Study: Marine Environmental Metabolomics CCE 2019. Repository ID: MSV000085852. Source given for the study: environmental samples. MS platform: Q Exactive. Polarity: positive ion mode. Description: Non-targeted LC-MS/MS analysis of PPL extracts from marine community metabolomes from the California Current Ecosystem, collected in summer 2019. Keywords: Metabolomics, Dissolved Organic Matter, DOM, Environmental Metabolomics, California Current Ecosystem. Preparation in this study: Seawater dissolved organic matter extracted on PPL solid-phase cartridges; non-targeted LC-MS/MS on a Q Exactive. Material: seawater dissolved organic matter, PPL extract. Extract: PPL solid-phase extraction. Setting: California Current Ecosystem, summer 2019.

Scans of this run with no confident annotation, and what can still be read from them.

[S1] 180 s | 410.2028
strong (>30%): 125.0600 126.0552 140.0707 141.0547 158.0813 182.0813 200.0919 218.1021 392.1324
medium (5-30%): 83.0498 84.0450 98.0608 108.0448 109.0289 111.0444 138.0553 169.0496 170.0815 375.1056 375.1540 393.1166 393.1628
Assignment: Fragments with one fitting formula: 170.0815 C8H12NO3+, 158.0813 C7H12NO3+, 141.0547 C7H9O3+, 140.0707 C7H10NO2+, 138.0553 C7H8NO2+, 126.0552 C6H8NO2+, 125.0600 C7H9O2+, 111.0444 C6H7O2+, 109.0289 C6H5O2+, 108.0448 C6H6NO+, 98.0608 C5H8NO+, 84.0450 C4H6NO+, 83.0498 C5H7O+. Possible markers: 84.0450 (glutamate or glutamine fragment). Formula candidates: C17H32NO10+ (score 0.31, explains 78%). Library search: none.

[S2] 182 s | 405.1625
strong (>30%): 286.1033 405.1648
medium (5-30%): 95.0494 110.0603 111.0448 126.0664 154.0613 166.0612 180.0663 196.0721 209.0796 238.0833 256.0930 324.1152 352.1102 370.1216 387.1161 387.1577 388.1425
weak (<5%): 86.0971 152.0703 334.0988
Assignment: Fragments with one fitting formula: 154.0613 C6H8N3O2+, 126.0664 C5H8N3O+, 111.0448 C6H7O2+, 110.0603 C6H8NO+, 95.0494 C6H7O+, 86.0971 C5H12N+. No confident formula. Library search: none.

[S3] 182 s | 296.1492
strong (>30%): 215.0550 296.1506 [C15H22NO5+ precursor]
medium (5-30%): 111.0445 [C6H7O2+] 121.0845 127.0392 [C6H7O3+] 139.0392 [C7H7O3+] 149.0963 [C10H13O+] 150.0778 165.0911 [C10H13O2+] 169.0497 [C8H9O4+] 191.1064 [C12H15O2+] 192.1017 [C11H14NO2+] 197.0444 [C9H9O5+ loss of C6H13N] 208.1333 [C12H18NO2+ loss of C3H4O3] 229.0706 238.1074 [C12H16NO4+ loss of C3H6O] 247.0806 250.1056 250.1438 [C14H20NO3+ loss of CH2O2] 278.1031 278.1404 [C15H20NO4+ loss of H2O] 279.1332
Assignment: C15H22NO5+; most likely C15H21NO5 as [M+H]+. No structure assigned. (p = 0.86)

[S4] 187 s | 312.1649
strong (>30%): 139.0391 [C7H7O3+] 153.0547 [C8H9O3+] 171.0653 [C8H11O4+] 213.0757 [C10H13O5+ loss of C2H13NO3] 231.0856 245.1020 [C11H17O6+ loss of CH9NO2] 248.1280 266.1385
medium (5-30%): 80.0501 93.0340 [C6H5O+] 95.0860 [C7H11+] 111.0444 [C6H7O2+] 121.0287 [C7H5O2+] 127.0392 [C6H7O3+] 152.0706 [C8H10NO2+] 161.0961 [C11H13O+] 181.0496 [C9H9O4+] 193.1226 195.0653 [C10H11O4+] 202.1227 220.1332 294.1336
Assignment: Ion formula probably C12H26NO8+. (p = 0.64)

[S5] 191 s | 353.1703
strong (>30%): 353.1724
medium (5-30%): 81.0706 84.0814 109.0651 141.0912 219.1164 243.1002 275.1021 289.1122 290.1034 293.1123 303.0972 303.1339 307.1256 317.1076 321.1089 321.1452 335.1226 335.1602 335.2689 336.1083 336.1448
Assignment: Ion formula probably C17H25N2O6+. Another ion of the same compound would help confirm this.

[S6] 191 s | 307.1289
strong (>30%): 289.1181 307.1292 [C15H19N2O5+ precursor]
medium (5-30%): 88.0763 [C4H10NO+] 97.0653 [C6H9O+] 135.0805 [C9H11O+] 145.1011 215.0819 [C12H11N2O2+ loss of C3H8O3] 229.0995 245.1291 [C14H17N2O2+ loss of CH2O3] 247.1075 [C13H15N2O3+ loss of C2H4O2] 257.0925 [C14H13N2O3+ loss of CH6O2] 261.1224 271.1077 [C15H15N2O3+ loss of 2 H2O] 275.1032 [C14H15N2O4+ loss of CH4O] 275.1396 289.1544
weak (<5%): 159.0801 [C11H11O+] 173.0961 [C12H13O+] 244.0964 257.1296 279.1350 [C14H19N2O4+ loss of CO] 290.1024 [C15H16NO5+ loss of NH3]
Assignment: Ion formula probably C15H19N2O5+. (p = 0.72)

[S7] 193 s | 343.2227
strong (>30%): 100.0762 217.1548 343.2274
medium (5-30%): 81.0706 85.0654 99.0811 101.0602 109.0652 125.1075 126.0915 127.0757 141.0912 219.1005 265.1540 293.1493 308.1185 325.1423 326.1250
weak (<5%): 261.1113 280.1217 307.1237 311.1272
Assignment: Formula candidates: C17H31N2O5+ (score 0.56, explains 67%). Top candidate: [M+H]+ of C17H30N2O5. Under C17H31N2O5+: fragments: 217.1548 C10H21N2O3+, 141.0912 C8H13O2+, 127.0757 C7H11O2+, 126.0915 C7H12NO+, 125.1075 C7H13N2+, 109.0652 C7H9O+, 101.0602 C5H9O2+, 100.0762 C5H10NO+, 99.0811 C6H11O+, 85.0654 C5H9O+, 81.0706 C6H9+. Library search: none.

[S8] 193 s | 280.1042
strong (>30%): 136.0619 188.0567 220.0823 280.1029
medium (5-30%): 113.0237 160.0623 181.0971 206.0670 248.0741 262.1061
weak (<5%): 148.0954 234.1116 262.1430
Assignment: Fragments with one fitting formula: 160.0623 C7H6N5+, 136.0619 C5H6N5+, 113.0237 C5H5O3+. Possible markers: 136.0619 (protonated adenine). No confident formula. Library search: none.

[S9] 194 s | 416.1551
strong (>30%): 317.1022 [C17H17O6+ loss of CH9NO4] 335.1129 [C17H19O7+ loss of CH7NO3] 353.1234 [C17H21O8+ loss of CH5NO2] 363.1072 381.1169 399.1273
medium (5-30%): 243.1019 [C15H15O3+] 257.0807 [C15H13O4+] 259.0955 261.1124 [C15H17O4+] 271.0966 [C16H15O4+] 275.0920 [C15H15O5+] 289.1077 [C16H17O5+] 293.1024 [C15H17O6+] 303.0868 [C16H15O6+] 307.1174 317.1385 321.0972 [C16H17O7+ loss of C2H9NO3] 345.0967 345.1342 363.1447 416.1554 [C18H26NO10+ precursor]
Assignment: C18H26NO10+; most likely C18H22O10 as [M+NH4]+. No structure assigned. (p = 0.98)

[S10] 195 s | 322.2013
strong (>30%): 322.2015 [C18H28NO4+ precursor]
weak (<5%): 83.0497 [C5H7O+] 110.0604 [C6H8NO+] 111.0442 [C6H7O2+] 123.1044 124.0760 [C7H10NO+] 138.0548 [C7H8NO2+] 139.0394 [C7H7O3+] 183.0655 [C9H11O4+] 186.0763 [C8H12NO4+] 192.1745 [C13H22N+] 244.0959 262.1057 276.1247 286.1087 290.1016 290.1241 304.1198 304.1560 304.1911 [C18H26NO3+ loss of H2O] 305.1131 305.1492
Assignment: Ion formula probably C18H28NO4+. (p = 0.80)

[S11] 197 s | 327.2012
strong (>30%): 89.0603 [C4H9O2+] 133.0861 [C6H13O3+]
medium (5-30%): 177.1124 [C8H17O4+] 309.1451 310.1284 327.1984 [C14H31O8+ precursor]
weak (<5%): 87.0447 88.0398 173.0962 175.0752 189.0911 217.0853 264.1243 267.1385 281.1580 291.1274 292.1199 295.1300 309.0974
Assignment: Tentatively heptaethylene glycol, OCCOCCOCCOCCOCCOCCOCCO or a related isomer (C14H30O8, [M+H]+). (p = 0.69).
Chance of each structure for C14H30O8 [M+H]+: heptaethylene glycol, OCCOCCOCCOCCOCCOCCOCCO, p=0.14; other, p=0.86

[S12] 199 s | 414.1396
strong (>30%): 75.0448 [C3H7O2+] 127.0392 [C6H7O3+] 141.0547 [C7H9O3+] 155.0342 [C7H7O4+] 169.0497 [C8H9O4+] 201.0756 [C9H13O5+] 315.1224 333.0966 333.1339 361.1286 379.1016 379.1398 397.1046
medium (5-30%): 99.0446 [C5H7O2+] 111.0444 [C6H7O2+] 113.0238 [C5H5O3+] 287.1277 [C17H19O4+] 343.1183 351.1069 351.1452 361.0907 397.1596
Assignment: C18H24NO10+; most likely C18H20O10 as [M+NH4]+. No structure assigned. (p = 0.88)

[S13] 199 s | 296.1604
strong (>30%): 296.1600 [C14H22N3O4+ precursor]
medium (5-30%): 162.1026 [C9H12N3+] 197.0445 [C7H7N3O4+•]
weak (<5%): 83.0497 [C5H7O+] 111.0444 [C6H7O2+] 127.0392 [C6H7O3+] 140.0373 147.0799 169.0496 [C8H9O4+] 190.0857 211.0600 218.0815 [C12H12NO3+ loss of C2H10N2O] 222.1486 [C13H20NO2+ loss of CH2N2O2] 229.0708 232.0969 [C13H14NO3+ loss of CH8N2O] 236.0918 [C12H14NO4+ loss of C2H8N2] 250.1071 [C13H16NO4+ loss of CH6N2] 264.0850 278.1027 278.1416 278.1761 279.1324
Assignment: Ion formula probably C14H22N3O4+. Another ion of the same compound would help confirm this. (p = 0.67)

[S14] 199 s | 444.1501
strong (>30%): 99.0445 [C5H7O2+] 111.0443 [C6H7O2+] 246.1167 259.0968 [C15H15O4+] 317.1017 345.0969 [C18H17O7+ loss of CH9NO4] 345.1339 363.1073 [C18H19O8+ loss of CH7NO3] 363.1447 373.1293 381.1159 391.1016 391.1406 409.1040 409.1524 427.1169
medium (5-30%): 127.0389 [C6H7O3+] 173.0812 [C8H13O4+] 243.1021 [C15H15O3+] 245.1134 327.1234 349.1298 [C18H21O7+ loss of CH5NO4]
Assignment: The ion is C19H26NO11+. (p = 0.99)

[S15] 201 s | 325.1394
strong (>30%): 251.1395 [C13H19N2O3+ loss of C2H2O3] 293.1137 [C14H17N2O5+ loss of CH4O] 307.1284 325.1394 [C15H21N2O6+ precursor]
medium (5-30%): 111.0446 [C6H7O2+] 124.0759 [C7H10NO+] 140.0707 [C7H10NO2+] 173.0961 [C12H13O+] 183.0776 [C8H11N2O3+] 201.0903 262.1081 [C14H16NO4+ loss of CH5NO2] 265.1186 [C13H17N2O4+ loss of C2H4O2] 266.1625 275.1034 [C14H15N2O4+ loss of CH6O2] 275.1393 279.1333 280.1186 [C14H18NO5+ loss of CH3NO] 289.1123 293.1500 307.1671 308.1136 [C15H18NO6+ loss of NH3] 310.1522
Assignment: The ion is C15H21N2O6+. (p = 0.99)
